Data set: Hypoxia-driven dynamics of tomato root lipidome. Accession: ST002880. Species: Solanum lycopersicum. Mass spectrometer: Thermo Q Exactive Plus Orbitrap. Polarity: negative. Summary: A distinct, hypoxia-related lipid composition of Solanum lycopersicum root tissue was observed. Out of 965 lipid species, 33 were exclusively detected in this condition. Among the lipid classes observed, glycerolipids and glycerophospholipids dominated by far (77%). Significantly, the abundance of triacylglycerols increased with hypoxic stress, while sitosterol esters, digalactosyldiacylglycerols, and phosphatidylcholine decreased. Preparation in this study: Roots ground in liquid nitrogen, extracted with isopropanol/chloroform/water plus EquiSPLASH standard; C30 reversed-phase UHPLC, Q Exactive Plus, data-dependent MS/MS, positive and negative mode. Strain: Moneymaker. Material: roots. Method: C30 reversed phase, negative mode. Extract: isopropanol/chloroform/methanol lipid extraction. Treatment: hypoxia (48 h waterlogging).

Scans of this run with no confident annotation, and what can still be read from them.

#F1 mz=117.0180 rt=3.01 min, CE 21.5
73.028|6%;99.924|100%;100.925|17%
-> Reads as inorganic or metal-containing ion. The spectrum may be mixed.

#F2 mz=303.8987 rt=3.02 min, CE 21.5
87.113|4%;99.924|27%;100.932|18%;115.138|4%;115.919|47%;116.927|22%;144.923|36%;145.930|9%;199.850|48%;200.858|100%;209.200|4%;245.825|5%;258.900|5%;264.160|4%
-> Reads as inorganic or metal-containing ion.

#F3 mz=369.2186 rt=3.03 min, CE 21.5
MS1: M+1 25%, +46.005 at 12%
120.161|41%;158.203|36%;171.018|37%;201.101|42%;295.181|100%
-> Best ion formula, uncertain: C22H29N2O3-. This scan alone may not settle the call.

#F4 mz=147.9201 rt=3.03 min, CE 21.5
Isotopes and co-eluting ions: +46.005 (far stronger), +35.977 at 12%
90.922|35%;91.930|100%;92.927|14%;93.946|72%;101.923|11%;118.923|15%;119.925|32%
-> Reads as inorganic or metal-containing ion.

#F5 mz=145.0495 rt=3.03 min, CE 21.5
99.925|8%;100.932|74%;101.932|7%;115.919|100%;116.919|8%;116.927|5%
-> Reads as inorganic or metal-containing ion. The spectrum may be mixed.

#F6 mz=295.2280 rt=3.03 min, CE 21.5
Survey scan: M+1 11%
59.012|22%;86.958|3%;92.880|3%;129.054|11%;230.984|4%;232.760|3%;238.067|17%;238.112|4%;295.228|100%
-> Best ion formula, uncertain: C18H31O3-. This scan alone may not settle the call.

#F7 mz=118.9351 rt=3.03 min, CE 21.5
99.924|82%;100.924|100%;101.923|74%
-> Reads as inorganic or metal-containing ion. This scan alone may not settle the call. The spectrum may be mixed.

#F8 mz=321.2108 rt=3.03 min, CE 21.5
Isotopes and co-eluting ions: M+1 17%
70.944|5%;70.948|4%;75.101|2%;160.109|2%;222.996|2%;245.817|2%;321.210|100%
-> Best ion formula, uncertain: C16H33O4S-. This scan alone may not settle the call.
